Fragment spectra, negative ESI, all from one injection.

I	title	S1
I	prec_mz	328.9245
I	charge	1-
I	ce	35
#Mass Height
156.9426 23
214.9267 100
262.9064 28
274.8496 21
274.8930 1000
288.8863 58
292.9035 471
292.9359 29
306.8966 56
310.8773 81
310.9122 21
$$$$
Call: Reads as inorganic or metal-containing ion. RT 1246 s.

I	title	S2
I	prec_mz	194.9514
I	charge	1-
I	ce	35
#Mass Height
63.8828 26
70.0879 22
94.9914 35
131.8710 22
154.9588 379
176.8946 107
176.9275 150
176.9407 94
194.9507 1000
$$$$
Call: Reads as inorganic or metal-containing ion. RT 1246 s.

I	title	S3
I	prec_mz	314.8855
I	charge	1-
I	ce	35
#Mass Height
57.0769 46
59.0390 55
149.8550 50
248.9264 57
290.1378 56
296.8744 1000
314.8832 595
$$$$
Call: Reads as inorganic or metal-containing ion. RT 1246 s.

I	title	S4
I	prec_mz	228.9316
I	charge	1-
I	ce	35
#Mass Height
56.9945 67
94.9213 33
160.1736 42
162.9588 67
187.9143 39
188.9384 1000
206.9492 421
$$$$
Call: Reads as inorganic or metal-containing ion. RT 1249 s.

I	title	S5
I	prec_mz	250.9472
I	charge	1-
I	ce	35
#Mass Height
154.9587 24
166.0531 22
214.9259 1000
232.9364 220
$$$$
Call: Reads as inorganic or metal-containing ion. RT 1256 s.

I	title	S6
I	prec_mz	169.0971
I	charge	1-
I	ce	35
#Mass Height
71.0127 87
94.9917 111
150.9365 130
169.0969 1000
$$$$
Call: Tentative composition C8H13N2O2-. A better scan would help confirm this. RT 1260 s.

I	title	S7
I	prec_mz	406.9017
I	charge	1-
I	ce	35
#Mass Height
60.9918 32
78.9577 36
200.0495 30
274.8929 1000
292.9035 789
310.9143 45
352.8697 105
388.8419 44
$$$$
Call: Reads as inorganic or metal-containing ion. RT 1260 s.

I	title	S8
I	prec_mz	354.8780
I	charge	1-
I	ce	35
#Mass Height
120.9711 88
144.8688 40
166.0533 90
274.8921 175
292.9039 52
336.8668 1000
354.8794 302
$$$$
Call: Reads as inorganic or metal-containing ion. RT 1260 s.

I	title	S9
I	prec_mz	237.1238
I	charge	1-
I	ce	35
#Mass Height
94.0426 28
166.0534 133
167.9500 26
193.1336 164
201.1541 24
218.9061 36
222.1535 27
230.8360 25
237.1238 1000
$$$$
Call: Tentative composition C12H17N2O3-. A better scan would help confirm this. RT 1263 s.

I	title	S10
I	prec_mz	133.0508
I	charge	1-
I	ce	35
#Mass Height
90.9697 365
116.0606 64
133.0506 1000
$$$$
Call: Tentative composition C5H9O4-. A better scan would help confirm this. RT 1266 s.

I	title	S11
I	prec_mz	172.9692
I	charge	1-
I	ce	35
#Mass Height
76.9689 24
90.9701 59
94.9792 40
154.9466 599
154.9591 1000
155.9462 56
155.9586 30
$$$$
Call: Reads as inorganic or metal-containing ion. RT 1266 s.

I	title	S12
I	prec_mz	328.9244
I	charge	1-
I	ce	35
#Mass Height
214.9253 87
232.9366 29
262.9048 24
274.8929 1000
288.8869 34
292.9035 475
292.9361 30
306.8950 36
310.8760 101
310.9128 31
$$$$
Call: Reads as inorganic or metal-containing ion. RT 1270 s.

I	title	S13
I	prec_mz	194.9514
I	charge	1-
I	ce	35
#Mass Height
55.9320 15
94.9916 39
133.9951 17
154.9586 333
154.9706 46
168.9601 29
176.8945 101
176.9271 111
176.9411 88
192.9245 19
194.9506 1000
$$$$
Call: Reads as inorganic or metal-containing ion. RT 1270 s.

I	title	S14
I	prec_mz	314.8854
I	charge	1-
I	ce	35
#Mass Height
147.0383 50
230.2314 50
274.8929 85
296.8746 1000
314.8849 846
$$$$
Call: Reads as inorganic or metal-containing ion. RT 1270 s.

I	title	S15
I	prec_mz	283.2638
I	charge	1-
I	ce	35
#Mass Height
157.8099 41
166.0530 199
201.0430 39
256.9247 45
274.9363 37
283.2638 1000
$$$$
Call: Composition C18H35O2-; not identified further. RT 1274 s.

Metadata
Sample origin: Mus musculus
Instrument: Thermo Q Exactive Orbitrap
Sample metadata: material: fetal brain; treatment: 13C-glucose infusion of dam for 3 hours; genotype: Akita diabetic dam; time: embryonic day 18; health: diabetic pregnancy (hyperglycemic); chromatography: HILIC; SeQuant ZIC-HILIC (150 x 2.1mm,5um)
Project: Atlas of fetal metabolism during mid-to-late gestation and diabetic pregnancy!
